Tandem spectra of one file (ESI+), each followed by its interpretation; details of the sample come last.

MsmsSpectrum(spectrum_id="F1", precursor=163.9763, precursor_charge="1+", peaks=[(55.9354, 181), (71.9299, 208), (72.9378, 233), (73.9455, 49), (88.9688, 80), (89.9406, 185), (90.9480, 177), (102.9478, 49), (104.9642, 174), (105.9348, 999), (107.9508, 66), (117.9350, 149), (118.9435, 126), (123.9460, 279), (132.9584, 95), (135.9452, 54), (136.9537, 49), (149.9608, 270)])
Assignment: Reads as inorganic or metal-containing ion. Confidence 0.80. Eluted at 1418 s. CE 30.

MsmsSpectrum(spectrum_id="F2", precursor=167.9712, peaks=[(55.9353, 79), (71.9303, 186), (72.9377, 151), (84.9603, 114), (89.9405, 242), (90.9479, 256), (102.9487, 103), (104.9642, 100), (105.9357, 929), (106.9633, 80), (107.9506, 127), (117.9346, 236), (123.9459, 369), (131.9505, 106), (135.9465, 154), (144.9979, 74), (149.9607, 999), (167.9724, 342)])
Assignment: Reads as inorganic or metal-containing ion. Confidence 0.80. Eluted at 1418 s. CE 30.

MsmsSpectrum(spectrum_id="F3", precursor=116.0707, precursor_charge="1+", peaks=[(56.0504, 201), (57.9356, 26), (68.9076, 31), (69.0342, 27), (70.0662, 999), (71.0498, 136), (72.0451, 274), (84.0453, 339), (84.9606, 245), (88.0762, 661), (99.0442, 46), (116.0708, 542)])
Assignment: Ion C5H10NO2+, likely [M+H]+ of C5H9NO2; structure open. Confidence 0.77. Eluted at 1418 s. CE 30.
Peak assignments: 116.0708 = precursor; 99.0442 = C5H7O2+ (NH3 lost); 88.0762 = C4H10NO+ (CO lost); 84.0453 = C4H6NO+ (CH4O lost); 72.0451 = C3H6NO+ (C2H4O lost); 71.0498 = C4H7O+ (CH3NO lost); 70.0662 = C4H8N+ (CH2O2 lost); 56.0504 = C3H6N+ (C2H4O2 lost)

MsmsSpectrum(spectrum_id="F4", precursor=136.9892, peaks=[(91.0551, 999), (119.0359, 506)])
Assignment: Reads as inorganic or metal-containing ion. A better scan would help confirm this. Confidence 0.78. Eluted at 1419 s. CE 30.

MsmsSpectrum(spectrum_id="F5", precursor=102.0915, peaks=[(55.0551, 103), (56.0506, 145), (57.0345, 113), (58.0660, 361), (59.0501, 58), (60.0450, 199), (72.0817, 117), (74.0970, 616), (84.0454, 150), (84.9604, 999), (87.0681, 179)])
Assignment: Tentative composition C5H12NO+. Confidence 0.84. Eluted at 1421 s. CE 30.
Peak assignments: 74.0970 = C4H12N+ (CO lost); 72.0817 = C4H10N+ (CH2O lost); 60.0450 = C2H6NO+ (C3H6 lost); 59.0501 = C3H7O+ (C2H5N lost); 58.0660 = C3H8N+ (C2H4O lost); 57.0345 = C3H5O+ (C2H7N lost); 56.0506 = C3H6N+ (C2H6O lost); 55.0551 = C4H7+ (CH5NO lost)

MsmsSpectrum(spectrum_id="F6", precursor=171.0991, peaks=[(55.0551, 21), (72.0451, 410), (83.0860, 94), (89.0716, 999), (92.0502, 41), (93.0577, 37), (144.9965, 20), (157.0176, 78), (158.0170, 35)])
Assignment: Composition C12H12N+; not identified further. The selected precursor is its M+1 isotope peak. Eluted at 1421 s. CE 30.

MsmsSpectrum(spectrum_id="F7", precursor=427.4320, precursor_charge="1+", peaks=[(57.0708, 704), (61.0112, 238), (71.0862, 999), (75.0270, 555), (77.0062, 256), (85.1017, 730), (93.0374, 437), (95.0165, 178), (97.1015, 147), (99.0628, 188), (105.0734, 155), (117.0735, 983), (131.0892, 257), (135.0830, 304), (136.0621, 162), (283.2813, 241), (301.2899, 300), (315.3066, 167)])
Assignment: By mass alone: 136.0621 C5H6N5+, 97.1015 C7H13+, 85.1017 C6H13+, 71.0862 C5H11+. Possible markers: 136.0621 (protonated adenine). Formula: undetermined. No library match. Eluted at 1421 s. CE 30.

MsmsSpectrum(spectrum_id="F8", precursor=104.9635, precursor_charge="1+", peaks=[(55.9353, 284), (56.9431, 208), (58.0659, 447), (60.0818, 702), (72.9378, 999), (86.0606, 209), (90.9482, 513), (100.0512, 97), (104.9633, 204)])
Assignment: Probably not a sample metabolite as such: iron adduct ion, FeCH5O2+. Confidence 0.97. Eluted at 1422 s. CE 30.

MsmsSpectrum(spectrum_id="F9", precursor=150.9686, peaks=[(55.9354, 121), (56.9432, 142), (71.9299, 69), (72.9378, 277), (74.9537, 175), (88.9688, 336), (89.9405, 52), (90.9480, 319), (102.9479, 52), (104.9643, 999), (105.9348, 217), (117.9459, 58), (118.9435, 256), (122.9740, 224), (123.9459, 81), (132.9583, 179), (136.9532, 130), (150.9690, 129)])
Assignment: Reads as inorganic or metal-containing ion. Confidence 0.80. Eluted at 1422 s. CE 30.

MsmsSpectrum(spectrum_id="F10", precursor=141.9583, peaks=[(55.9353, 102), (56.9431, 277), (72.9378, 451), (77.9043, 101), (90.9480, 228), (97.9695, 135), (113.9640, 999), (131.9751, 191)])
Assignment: Reads as inorganic or metal-containing ion. Confidence 0.80. Eluted at 1422 s. CE 30.

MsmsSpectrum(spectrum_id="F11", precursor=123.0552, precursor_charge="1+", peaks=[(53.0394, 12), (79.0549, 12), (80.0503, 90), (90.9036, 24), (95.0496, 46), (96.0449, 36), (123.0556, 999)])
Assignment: Tentatively Nicotinamide, NC(=O)c1cccnc1 (C6H6N2O, [M+H]+). Confidence 0.55. Eluted at 1422 s. CE 30.
Peak assignments: 123.0556 = precursor; 96.0449 = C5H6NO+ (HCN lost); 80.0503 = C5H6N+ (HNCO lost); 53.0394 = C4H5+ (C2H2N2O lost)
Possible structures for C6H6N2O [M+H]+ (probability): 0.55 Nicotinamide, NC(=O)c1cccnc1; 0.05 Isonicotinamide, NC(=O)c1ccncc1; 0.40 other

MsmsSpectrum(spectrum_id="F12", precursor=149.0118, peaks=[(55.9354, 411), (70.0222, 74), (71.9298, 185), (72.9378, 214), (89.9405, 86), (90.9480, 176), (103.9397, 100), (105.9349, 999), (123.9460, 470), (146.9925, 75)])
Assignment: Reads as inorganic or metal-containing ion. Confidence 0.80. Eluted at 1422 s. CE 30.

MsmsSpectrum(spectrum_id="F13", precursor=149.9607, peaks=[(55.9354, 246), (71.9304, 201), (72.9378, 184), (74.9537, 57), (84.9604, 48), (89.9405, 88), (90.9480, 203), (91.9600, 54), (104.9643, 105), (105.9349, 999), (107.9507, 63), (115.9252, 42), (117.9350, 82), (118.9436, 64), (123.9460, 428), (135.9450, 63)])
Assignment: Reads as inorganic or metal-containing ion. Confidence 0.80. Eluted at 1424 s. CE 30.

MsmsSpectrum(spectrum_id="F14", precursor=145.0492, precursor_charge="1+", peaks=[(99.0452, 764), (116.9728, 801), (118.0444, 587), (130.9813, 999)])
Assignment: Composition C6H9O4+; not identified further. Possibly formed in the source. Eluted at 1424 s. CE 30.

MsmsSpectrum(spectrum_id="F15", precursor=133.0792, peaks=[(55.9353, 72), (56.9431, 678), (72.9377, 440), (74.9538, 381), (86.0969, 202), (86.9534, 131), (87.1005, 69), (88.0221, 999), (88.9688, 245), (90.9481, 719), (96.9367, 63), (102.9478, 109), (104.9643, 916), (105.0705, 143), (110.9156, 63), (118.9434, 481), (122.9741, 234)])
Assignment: Tentative composition C5H13N2S+. Some main peaks are unassigned, so the spectrum may be mixed. The spectrum may be mixed. Eluted at 1425 s. CE 30.

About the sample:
Sample origin: Homo sapiens
Mass spectrometer: Agilent 6545 QTOF
Material: breast cancer cells
Strain: MDA-MB-231
Genotype: control (empty vector)
Extract: 80% methanol
Sample: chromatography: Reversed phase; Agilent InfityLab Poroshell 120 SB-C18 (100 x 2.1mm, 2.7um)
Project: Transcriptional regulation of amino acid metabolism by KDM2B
